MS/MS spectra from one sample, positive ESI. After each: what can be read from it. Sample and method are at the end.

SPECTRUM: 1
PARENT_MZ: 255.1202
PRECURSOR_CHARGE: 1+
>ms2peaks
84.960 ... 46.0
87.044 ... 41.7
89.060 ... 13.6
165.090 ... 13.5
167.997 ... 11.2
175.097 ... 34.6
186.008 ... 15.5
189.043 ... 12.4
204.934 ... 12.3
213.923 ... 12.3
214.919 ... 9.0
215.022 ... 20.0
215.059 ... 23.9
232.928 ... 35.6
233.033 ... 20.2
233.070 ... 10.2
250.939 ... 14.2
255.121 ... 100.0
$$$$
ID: Tentative composition C11H20NaO5+. This scan alone may not settle the call. RT 0.7 min.

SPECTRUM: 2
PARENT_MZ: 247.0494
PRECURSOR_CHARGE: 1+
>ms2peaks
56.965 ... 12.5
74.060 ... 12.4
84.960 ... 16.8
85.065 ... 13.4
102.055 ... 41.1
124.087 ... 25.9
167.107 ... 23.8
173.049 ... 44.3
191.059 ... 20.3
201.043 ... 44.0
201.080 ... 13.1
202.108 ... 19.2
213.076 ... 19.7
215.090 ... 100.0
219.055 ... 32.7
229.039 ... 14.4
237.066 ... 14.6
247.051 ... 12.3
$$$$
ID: Reads as metal adduct ion. (p = 0.53). RT 0.7 min.

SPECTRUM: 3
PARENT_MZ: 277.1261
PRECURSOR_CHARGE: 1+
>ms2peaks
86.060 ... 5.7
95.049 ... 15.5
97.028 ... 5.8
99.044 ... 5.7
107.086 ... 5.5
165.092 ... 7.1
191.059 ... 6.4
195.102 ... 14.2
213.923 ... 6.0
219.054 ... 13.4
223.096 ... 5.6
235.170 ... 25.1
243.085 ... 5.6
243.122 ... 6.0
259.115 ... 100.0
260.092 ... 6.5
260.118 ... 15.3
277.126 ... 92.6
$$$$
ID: C10H22NaO7+; most likely C10H22O7 as [M+Na]+. No structure assigned. This scan alone may not settle the call. (p = 0.80). RT 0.7 min.
Peaks: 277.126 precursor; 259.115 C10H20NaO6+ loss of H2O; 107.086 C8H11+; 99.044 C5H7O2+; 97.028 C5H5O2+; 95.049 C6H7O+

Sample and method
Species: Homo sapiens
Instrument: Q Exactive
Sample: extract: ethanol-water (9:1); time: day 8; material: arm skin swab; method: C18 reverse phase, positive ESI, Q Exactive
Repository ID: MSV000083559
